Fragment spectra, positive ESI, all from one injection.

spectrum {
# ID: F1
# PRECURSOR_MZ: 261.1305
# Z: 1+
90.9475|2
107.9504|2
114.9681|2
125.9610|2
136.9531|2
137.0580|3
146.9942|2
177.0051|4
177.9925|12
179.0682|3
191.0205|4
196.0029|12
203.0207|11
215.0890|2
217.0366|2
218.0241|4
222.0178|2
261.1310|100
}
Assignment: Tentative composition C10H22NaO6+. Another ion of the same compound would help confirm this. RT 30 s.

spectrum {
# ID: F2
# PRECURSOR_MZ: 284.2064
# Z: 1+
50.9014|3
63.8992|3
65.0805|3
78.0084|3
87.0439|4
89.0598|100 = C4H9O2+
109.0049|8
133.0860|62
151.0966|4 = C6H15O4+
177.1124|7
200.9732|4
215.0374|5
226.9886|11
239.1487|69 = C10H23O6+
240.1526|4
}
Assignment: [M+NH4]+ of C12H26O6; best candidate, uncertain: 3,6,9,12,15-Pentaoxaheptadecan-1-ol, CCOCCOCCOCCOCCOCCO. RT 31 s.
Ranked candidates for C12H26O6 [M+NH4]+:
- 3,6,9,12,15-Pentaoxaheptadecan-1-ol, CCOCCOCCOCCOCCOCCO, p=54%
- none of these, p=46%

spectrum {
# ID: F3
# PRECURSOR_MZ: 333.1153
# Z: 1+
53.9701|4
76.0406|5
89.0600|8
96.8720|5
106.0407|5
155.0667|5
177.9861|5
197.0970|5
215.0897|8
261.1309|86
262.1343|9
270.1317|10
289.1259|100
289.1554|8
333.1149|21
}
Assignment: Mass differences fit CO2 to 289.1259. By mass alone: 89.0600 C4H9O2+. Ranked ion formulas (unconfirmed): C18H21O4S+ (55% of fragment height); C12H22NaO9+ (57% of fragment height). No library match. RT 36 s.

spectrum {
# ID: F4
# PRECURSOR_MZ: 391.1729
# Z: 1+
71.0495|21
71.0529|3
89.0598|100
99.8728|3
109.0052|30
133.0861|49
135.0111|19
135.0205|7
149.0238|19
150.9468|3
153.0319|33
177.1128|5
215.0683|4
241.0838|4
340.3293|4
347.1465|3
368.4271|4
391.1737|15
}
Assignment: Ranked ion formulas (unconfirmed): C19H28NaO7+ (78% of fragment height); C14H32O10P+ (78% of fragment height); C16H32KO8+ (78% of fragment height). Top candidate: [M+Na]+ of C19H28O7. Under C19H28NaO7+: fragment formulas: 153.0319 C9H6NaO+, 149.0238 C8H5O3+, 89.0598 C4H9O2+, 71.0495 C4H7O+. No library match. RT 38 s.

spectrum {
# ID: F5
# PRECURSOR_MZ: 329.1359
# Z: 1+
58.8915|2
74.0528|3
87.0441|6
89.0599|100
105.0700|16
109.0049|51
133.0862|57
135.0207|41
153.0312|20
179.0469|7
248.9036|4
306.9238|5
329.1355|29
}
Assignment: By mass alone: 105.0700 C8H9+, 89.0599 C4H9O2+, 87.0441 C4H7O2+. Commonly read as 89.0599 (polyethylene glycol unit), though other structures fit. Ranked ion formulas (unconfirmed): C12H26O8P+ (86% of fragment height); C17H22NaO5+ (86% of fragment height). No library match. RT 40 s.

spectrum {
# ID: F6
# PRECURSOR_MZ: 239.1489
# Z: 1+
56.0409|2
79.0549|3
84.9598|5
89.0598|100 = C4H9O2+ from *CCOCCO
113.9639|3
133.0862|35
136.9043|12
177.1128|3
216.9156|12
}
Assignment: Likely pentaethylene glycol, OCCOCCOCCOCCOCCO (C10H22O6, [M+H]+). A better scan would help confirm this. RT 44 s.
Ranked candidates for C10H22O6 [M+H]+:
- pentaethylene glycol, OCCOCCOCCOCCOCCO, p=83%
- none of these, p=17%

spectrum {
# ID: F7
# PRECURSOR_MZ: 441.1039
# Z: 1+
61.9297|6
81.9246|6
258.1875|7
261.1313|100 = C10H22NaO6+
343.1371|91 = C14H24NaO8+
361.1478|11 = C14H26NaO9+
}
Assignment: Ion C14H26NaO12S+, likely [M+Na]+ of C14H26O12S; structure open. Another ion of the same compound would help confirm this. RT 45 s.

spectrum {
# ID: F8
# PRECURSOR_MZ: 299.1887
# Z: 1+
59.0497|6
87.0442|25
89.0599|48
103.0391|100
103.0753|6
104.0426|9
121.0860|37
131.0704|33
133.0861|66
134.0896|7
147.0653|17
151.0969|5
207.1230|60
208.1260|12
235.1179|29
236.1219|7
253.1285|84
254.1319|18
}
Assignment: By mass alone: 121.0860 C5H13O3+, 89.0599 C4H9O2+, 87.0442 C4H7O2+, 59.0497 C3H7O+. Commonly read as 89.0599 (polyethylene glycol unit), though other structures fit. No formula scored well. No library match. RT 54 s.

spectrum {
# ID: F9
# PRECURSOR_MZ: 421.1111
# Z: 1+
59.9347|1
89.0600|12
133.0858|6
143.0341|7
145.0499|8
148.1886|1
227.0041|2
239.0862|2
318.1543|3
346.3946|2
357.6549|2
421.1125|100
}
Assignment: By mass alone: 145.0499 C6H9O4+, 143.0341 C6H7O4+, 89.0600 C4H9O2+. Commonly read as 89.0600 (polyethylene glycol unit), though other structures fit. Ranked ion formulas (unconfirmed): C20H21O10+ (69% of fragment height). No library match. RT 56 s.

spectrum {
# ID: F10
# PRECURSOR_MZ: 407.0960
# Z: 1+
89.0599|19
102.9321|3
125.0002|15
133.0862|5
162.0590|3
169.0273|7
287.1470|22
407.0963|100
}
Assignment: By mass alone: 89.0599 C4H9O2+. Commonly read as 89.0599 (polyethylene glycol unit), though other structures fit. No formula scored well. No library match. RT 58 s.

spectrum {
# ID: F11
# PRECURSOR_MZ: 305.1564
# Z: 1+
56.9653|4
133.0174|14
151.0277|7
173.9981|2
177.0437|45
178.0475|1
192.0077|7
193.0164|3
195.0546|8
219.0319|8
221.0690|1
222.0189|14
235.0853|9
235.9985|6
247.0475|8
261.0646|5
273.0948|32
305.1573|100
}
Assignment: Tentative composition C12H26NaO7+. Another ion of the same compound would help confirm this. RT 60 s.

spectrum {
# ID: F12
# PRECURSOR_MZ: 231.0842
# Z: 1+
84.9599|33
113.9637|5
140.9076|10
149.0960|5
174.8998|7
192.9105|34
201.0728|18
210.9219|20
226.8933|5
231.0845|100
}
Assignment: Mass differences fit CH2O to 201.0728. No formula scored well. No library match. RT 62 s.

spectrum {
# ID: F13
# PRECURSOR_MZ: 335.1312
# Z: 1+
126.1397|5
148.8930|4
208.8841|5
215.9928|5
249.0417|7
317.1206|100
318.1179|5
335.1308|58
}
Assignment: Mass differences fit H2O to 317.1206. Ranked ion formulas (unconfirmed): C18H23O4S+ (43% of fragment height). Top candidate: [M+H]+ of C18H22O4S. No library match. RT 66 s.

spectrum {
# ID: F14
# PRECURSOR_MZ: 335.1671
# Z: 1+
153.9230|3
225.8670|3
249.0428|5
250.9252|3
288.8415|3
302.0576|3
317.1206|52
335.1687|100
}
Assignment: Tentative composition C13H28NaO8+. Another ion of the same compound would help confirm this. RT 70 s.

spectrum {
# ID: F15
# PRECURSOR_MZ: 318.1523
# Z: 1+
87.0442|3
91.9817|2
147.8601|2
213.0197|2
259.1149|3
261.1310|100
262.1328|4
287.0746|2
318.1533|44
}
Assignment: Ranked ion formulas (unconfirmed): C18H24NO2S+ (59% of fragment height); C12H25NNaO7+ (65% of fragment height). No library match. RT 71 s.

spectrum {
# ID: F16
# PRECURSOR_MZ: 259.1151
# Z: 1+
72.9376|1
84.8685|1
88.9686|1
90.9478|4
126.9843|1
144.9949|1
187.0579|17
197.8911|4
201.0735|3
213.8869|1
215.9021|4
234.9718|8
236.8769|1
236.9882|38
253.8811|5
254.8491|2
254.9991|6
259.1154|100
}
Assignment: Tentative composition C10H20NaO6+. Another ion of the same compound would help confirm this. RT 73 s.

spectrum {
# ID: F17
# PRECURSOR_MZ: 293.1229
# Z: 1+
55.0372|3
71.8765|3
86.0600|3
87.0442|20 = C4H7O2+
89.0599|16 = C4H9O2+
99.0442|4 = C5H7O2+
103.0391|100 = C4H7O3+
113.9639|17
147.0652|4 = C6H11O4+
213.2139|4
}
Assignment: Ion C12H21O8+, likely [M+H]+ of C12H20O8; structure open. RT 82 s.
Ranked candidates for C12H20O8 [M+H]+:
- 1,4,7,10,13,16-hexaoxacyclooctadecane-2,11-dione, O=C1COCCOCCOC(=O)COCCOCCO1, p=16%
- 1,4,7,10,13,16-hexaoxacyclooctadecane-2,6-dione, O=C1COCC(=O)OCCOCCOCCOCCO1, p=14%
- 1,4,7,10,13,16-hexaoxacyclooctadecane-2,9-dione, O=C1COCCOCC(=O)OCCOCCOCCO1, p=5%
- none of these, p=65%

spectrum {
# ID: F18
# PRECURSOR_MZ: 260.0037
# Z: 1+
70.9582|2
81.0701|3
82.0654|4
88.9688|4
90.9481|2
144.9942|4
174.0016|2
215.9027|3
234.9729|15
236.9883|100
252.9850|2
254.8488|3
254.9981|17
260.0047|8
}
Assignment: Likely inorganic or metal-containing ion. RT 86 s.

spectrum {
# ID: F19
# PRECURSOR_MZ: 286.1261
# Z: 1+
131.9744|4
160.9978|5
198.0735|11 = C7H13NNaO4+
204.1234|12 = C9H18NO4+
286.1262|100 = precursor
}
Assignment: Composition C11H21NNaO6+; not identified further. A better scan would help confirm this. RT 88 s.

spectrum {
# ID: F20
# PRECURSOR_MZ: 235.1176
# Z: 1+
60.0726|3
65.9736|3
73.0286|4
75.8988|3
81.9719|3
87.0443|41 = C4H7O2+
89.0599|38 = C4H9O2+
102.0551|4
103.0392|100 = C4H7O3+
103.0757|6 = C5H11O2+
113.9639|7
121.0862|6 = C5H13O3+
131.0703|9 = C6H11O3+
133.0856|13
188.9258|4
193.9303|5
211.9413|4
215.9017|5
}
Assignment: Ion C10H19O6+, likely [M+H]+ of C10H18O6; structure open. RT 93 s.
Ranked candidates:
- O=C1COCCOCCOCCOCCO1 as [M+H]+ (in silico), p=12%
- O=C(CO)OCCOCCOCCOCCO as [M+H-H2O]+, p=5%
- none of these, p=83%

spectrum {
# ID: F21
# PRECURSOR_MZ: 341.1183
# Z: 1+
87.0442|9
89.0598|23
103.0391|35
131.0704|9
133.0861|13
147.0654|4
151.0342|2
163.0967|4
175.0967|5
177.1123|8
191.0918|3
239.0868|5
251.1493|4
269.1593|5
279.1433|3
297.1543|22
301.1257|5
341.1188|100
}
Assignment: By mass alone: 163.0967 C7H15O4+, 147.0654 C6H11O4+, 131.0704 C6H11O3+, 103.0391 C4H7O3+, 89.0598 C4H9O2+, 87.0442 C4H7O2+. Commonly read as 89.0598 (polyethylene glycol unit), though other structures fit. No formula scored well. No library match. RT 109 s.

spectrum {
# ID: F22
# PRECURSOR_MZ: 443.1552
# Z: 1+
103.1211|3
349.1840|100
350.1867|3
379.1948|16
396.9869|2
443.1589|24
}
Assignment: Ranked ion formulas (unconfirmed): C21H31O6S2+ (74% of fragment height). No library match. RT 109 s.

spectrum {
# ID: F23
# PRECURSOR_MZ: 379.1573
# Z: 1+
81.0700|7 = C6H9+
82.0608|7
89.0598|7 = C4H9O2+
123.0808|8 = C8H11O+
361.1485|83 = C14H26NaO9+
379.1569|100 = precursor
}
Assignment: Composition C14H28NaO10+; not identified further. A better scan would help confirm this. RT 116 s.

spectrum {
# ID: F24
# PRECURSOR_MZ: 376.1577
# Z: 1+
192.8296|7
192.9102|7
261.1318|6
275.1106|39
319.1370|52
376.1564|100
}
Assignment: Ranked ion formulas (unconfirmed): C20H26NO4S+ (75% of fragment height); C14H27NNaO9+ (75% of fragment height). Top candidate: [M+H]+ of C20H25NO4S. Under C20H26NO4S+: peaks explained: 319.1370 C18H23O3S+, 275.1106 C16H19O2S+, 261.1318 C16H21OS+. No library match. RT 122 s.

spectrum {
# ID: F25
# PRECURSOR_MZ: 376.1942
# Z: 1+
89.0599|2 = C4H9O2+
133.0869|1
261.1309|1 = C10H22NaO6+
275.1103|1 = C10H20NaO7+
289.0891|2 = C10H18NaO8+
319.1373|1 = C12H24NaO8+
333.1167|3
376.1963|100 = precursor
}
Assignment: Ion C15H31NNaO8+, likely [M+Na]+ of C15H31NO8; structure open. Another ion of the same compound would help confirm this. RT 124 s.

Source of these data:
Acquired on: Q Exactive
This injection: run type: blank; method: C18 RP-UHPLC Q Exactive positive
Project: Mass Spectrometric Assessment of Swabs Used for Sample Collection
Keywords: Swab, metabolomics, GNPS, feces
